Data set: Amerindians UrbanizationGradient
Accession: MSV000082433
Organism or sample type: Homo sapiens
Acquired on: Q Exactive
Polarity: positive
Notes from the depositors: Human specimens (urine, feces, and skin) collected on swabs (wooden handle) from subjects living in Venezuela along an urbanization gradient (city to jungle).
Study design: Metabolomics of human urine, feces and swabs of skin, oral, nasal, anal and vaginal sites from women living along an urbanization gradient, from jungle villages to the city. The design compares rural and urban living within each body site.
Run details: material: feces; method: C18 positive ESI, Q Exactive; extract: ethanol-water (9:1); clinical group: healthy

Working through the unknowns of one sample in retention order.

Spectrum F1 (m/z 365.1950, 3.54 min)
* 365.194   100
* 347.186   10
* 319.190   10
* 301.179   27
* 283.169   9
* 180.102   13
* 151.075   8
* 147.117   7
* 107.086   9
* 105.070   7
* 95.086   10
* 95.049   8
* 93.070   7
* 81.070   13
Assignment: Likely formula C20H28O6 ([M+H]+, ion C20H29O6+). (p = 0.82).
Candidates for C20H28O6 [M+H]+, with the chance of each: 9% Amarolide, CC1CC(O)C(=O)C2(C)C1CC1OC(=O)CC3C(C)C(=O)C(O)C2C13C; 3% CC12CCCC3(C)C1C(CC1(CO1)C31CCC3(COC(O)C3)O1)OC2=O; 88% something else
Peak assignments: 81.070 C6H9+; 93.070 C7H9+; 95.049 C6H7O+; 95.086 C7H11+; 105.070 C8H9+; 107.086 C8H11+; 147.117 C11H15+; 151.075 C9H11O2+; 283.169 C19H23O2+ (CH6O4 lost); 301.179 C19H25O3+ (CH2O2 + H2O lost); 319.190 C19H27O4+ (CH2O2 lost); 347.186 C20H27O5+ (H2O lost); 365.194 C20H29O6+ (precursor)

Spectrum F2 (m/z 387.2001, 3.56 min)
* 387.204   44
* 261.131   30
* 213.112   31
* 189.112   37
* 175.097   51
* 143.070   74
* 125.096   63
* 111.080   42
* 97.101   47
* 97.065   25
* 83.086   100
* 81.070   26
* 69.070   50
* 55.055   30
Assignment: Likely formula C19H30O8 ([M+H]+, ion C19H31O8+). (p = 0.77).
Peak assignments: 55.055 C4H7+; 69.070 C5H9+; 81.070 C6H9+; 83.086 C6H11+; 97.065 C6H9O+; 97.101 C7H13+; 111.080 C7H11O+; 125.096 C8H13O+; 143.070 C7H11O3+; 175.097 C8H15O4+; 189.112 C9H17O4+ (C10H14O4 lost); 213.112 C11H17O4+ (C8H14O4 lost); 387.204 C19H31O8+ (precursor)

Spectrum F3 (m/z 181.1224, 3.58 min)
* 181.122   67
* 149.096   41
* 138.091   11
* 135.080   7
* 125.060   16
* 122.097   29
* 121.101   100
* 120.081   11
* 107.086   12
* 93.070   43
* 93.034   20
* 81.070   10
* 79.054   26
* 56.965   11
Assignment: Tentative formulas, best first: C11H17O2+ (77% of fragment height). If C11H17O2+: fragments: 149.096 C10H13O+, 135.080 C9H11O+, 125.060 C7H9O2+, 107.086 C8H11+, 93.070 C7H9+, 93.034 C6H5O+, 81.070 C6H9+, 79.054 C6H7+. Precursor loses CH4O to 149.096, C4H8 to 125.060.

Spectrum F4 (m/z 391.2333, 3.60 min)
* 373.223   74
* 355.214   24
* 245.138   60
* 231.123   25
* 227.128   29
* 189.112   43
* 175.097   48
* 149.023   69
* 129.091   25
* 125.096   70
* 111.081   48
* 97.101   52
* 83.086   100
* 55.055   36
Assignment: Ion formula probably C19H35O8+.
Peak assignments: 55.055 C4H7+; 83.086 C6H11+; 97.101 C7H13+; 111.081 C7H11O+; 125.096 C8H13O+; 129.091 C7H13O2+; 149.023 C8H5O3+; 175.097 C8H15O4+; 189.112 C9H17O4+; 227.128 C12H19O4+ (C7H16O4 lost); 231.123 C11H19O5+ (C8H16O3 lost); 245.138 C12H21O5+ (C7H14O3 lost); 355.214 C19H31O6+ (2 H2O lost); 373.223 C19H33O7+ (H2O lost)

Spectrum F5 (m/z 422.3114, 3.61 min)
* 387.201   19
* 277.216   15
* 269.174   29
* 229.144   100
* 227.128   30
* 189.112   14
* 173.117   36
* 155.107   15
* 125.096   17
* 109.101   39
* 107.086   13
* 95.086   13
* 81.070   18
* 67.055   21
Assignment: A weak lead: MG 18:1;O3, C21H40O7, [M+NH4]+. (p = 0.52).
Peak assignments: 67.055 C5H7+; 81.070 C6H9+; 95.086 C7H11+; 107.086 C8H11+; 109.101 C8H13+; 125.096 C8H13O+; 155.107 C9H15O2+; 173.117 C9H17O3+; 189.112 C9H17O4+; 227.128 C12H19O4+ (C9H25NO3 lost); 229.144 C12H21O4+ (C9H23NO3 lost); 277.216 C18H29O2+ (C3H15NO5 lost)

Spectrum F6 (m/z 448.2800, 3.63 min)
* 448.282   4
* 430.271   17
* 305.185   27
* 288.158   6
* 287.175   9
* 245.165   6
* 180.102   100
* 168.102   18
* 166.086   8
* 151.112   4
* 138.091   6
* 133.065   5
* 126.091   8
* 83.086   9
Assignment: Ion formula probably C24H38N3O5+. (p = 0.61).
Peak assignments: 83.086 C6H11+; 126.091 C7H12NO+; 133.065 C9H9O+; 138.091 C8H12NO+; 151.112 C10H15O+; 166.086 C9H12NO2+; 168.102 C9H14NO2+; 180.102 C10H14NO2+; 245.165 C15H21N2O+; 287.175 C17H23N2O2+ (C7H15NO3 lost); 288.158 C17H22NO3+ (C7H16N2O2 lost); 305.185 C17H25N2O3+ (C7H13NO2 lost); 430.271 C24H36N3O4+ (H2O lost); 448.282 C24H38N3O5+ (precursor)

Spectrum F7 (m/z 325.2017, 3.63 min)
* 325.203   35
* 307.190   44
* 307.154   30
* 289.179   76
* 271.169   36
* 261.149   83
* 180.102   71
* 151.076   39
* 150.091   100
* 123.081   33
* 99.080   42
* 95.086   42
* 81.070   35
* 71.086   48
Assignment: The ion is C18H29O5+. A better scan would help confirm this. (p = 0.90).
Peak assignments: 71.086 C5H11+; 81.070 C6H9+; 95.086 C7H11+; 99.080 C6H11O+; 123.081 C8H11O+; 151.076 C9H11O2+ (C9H18O3 lost); 261.149 C16H21O3+ (C2H8O2 lost); 271.169 C18H23O2+ (3 H2O lost); 289.179 C18H25O3+ (2 H2O lost); 307.190 C18H27O4+ (H2O lost); 325.203 C18H29O5+ (precursor)

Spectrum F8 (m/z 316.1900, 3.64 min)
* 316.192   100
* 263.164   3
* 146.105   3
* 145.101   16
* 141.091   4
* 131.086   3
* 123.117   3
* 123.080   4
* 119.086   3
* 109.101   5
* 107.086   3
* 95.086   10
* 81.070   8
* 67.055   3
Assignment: Ion formula probably C19H26NO3+. (p = 0.67).
Peak assignments: 67.055 C5H7+; 81.070 C6H9+; 95.086 C7H11+; 107.086 C8H11+; 109.101 C8H13+; 119.086 C9H11+ (C10H15NO3 lost); 123.080 C8H11O+ (C11H15NO2 lost); 123.117 C9H15+ (C10H11NO3 lost); 131.086 C10H11+ (C9H15NO3 lost); 141.091 C8H13O2+ (C11H13NO lost); 145.101 C11H13+ (C8H13NO3 lost); 263.164 C16H23O3+ (C3H3N lost); 316.192 C19H26NO3+ (precursor)

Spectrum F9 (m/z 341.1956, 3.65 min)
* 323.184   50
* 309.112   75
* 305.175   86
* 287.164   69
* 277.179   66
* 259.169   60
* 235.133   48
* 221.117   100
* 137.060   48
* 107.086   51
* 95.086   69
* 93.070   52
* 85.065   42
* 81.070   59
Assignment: Ion formula probably C18H29O6+. (p = 0.89).
Peak assignments: 81.070 C6H9+; 85.065 C5H9O+; 93.070 C7H9+; 95.086 C7H11+; 107.086 C8H11+; 137.060 C8H9O2+; 221.117 C13H17O3+ (C5H12O3 lost); 235.133 C14H19O3+ (C4H10O3 lost); 259.169 C17H23O2+ (CH6O4 lost); 277.179 C17H25O3+ (CH2O2 + H2O lost); 287.164 C18H23O3+ (3 H2O lost); 305.175 C18H25O4+ (2 H2O lost); 323.184 C18H27O5+ (H2O lost)

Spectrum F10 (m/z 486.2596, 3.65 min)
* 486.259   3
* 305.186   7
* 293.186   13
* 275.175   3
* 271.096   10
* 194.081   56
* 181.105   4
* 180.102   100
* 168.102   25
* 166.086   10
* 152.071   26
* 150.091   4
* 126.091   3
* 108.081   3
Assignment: Likely formula C26H35N3O6 ([M+H]+, ion C26H36N3O6+). (p = 0.81).
Candidates for C26H35N3O6 [M+H]+, with the chance of each: 12% CCC1C(=O)NC(Cc2[nH]c(Cc3[nH]c(C=O)c(C)c3CCC(=O)O)c(CCC(=O)O)c2C)C1C (in silico); 88% something else
Peak assignments: 150.091 C9H12NO+; 152.071 C8H10NO2+; 166.086 C9H12NO2+; 168.102 C9H14NO2+; 180.102 C10H14NO2+; 194.081 C10H12NO3+; 271.096 C16H15O4+; 293.186 C16H25N2O3+ (C10H11NO3 lost); 305.186 C17H25N2O3+ (C9H11NO3 lost); 486.259 C26H36N3O6+ (precursor)

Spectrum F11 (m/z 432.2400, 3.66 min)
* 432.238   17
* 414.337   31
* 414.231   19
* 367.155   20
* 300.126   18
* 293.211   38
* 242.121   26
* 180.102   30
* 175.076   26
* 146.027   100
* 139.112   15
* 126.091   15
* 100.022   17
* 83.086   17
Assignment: Likely formula C21H37NO6S ([M+H]+, ion C21H38NO6S+). A better scan would help confirm this. (p = 0.82).
Peak assignments: 83.086 C6H11+; 100.022 C4H6NS+; 126.091 C7H12NO+; 139.112 C9H15O+; 146.027 C5H8NO2S+; 175.076 C11H11O2+; 180.102 C10H14NO2+; 242.121 C12H20NO2S+ (C9H18O4 lost); 293.211 C18H29O3+ (C3H9NO3S lost); 300.126 C14H22NO4S+ (C7H16O2 lost); 414.231 C21H36NO5S+ (H2O lost); 432.238 C21H38NO6S+ (precursor)

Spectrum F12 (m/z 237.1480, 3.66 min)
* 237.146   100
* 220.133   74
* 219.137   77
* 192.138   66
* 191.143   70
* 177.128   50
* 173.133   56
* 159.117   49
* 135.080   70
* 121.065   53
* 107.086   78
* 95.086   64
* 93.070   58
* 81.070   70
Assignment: Precursor loses H2O to 219.137, CH2O2 to 191.143, C2H4O2 to 177.128, CH2O2 + H2O to 173.133. Small ions: 173.133 C13H17+, 159.117 C12H15+, 107.086 C8H11+, 95.086 C7H11+, 93.070 C7H9+, 81.070 C6H9+.

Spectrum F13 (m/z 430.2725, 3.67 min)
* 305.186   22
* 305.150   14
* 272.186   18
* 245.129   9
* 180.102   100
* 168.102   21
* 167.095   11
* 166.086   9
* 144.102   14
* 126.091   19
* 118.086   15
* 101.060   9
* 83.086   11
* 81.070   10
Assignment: Small ions: 118.086 C5H12NO2+, 83.086 C6H11+, 81.070 C6H9+.

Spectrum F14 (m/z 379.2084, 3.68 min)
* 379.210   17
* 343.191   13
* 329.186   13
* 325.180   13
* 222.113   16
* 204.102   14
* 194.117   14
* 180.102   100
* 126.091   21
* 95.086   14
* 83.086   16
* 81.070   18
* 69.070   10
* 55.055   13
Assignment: Ion formula probably C21H31O6+. A better scan would help confirm this. Much of the strong signal is not assigned to this ion.

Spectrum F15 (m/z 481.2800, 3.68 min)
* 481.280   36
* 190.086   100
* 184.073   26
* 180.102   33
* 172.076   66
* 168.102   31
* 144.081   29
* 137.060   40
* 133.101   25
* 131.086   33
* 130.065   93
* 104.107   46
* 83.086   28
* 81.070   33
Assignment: Small ions: 144.081 C10H10N+, 131.086 C10H11+, 130.065 C9H8N+, 104.107 C5H14NO+, 83.086 C6H11+, 81.070 C6H9+. Commonly read as 130.065 (indole methylene), 104.107 (choline), though other structures fit.
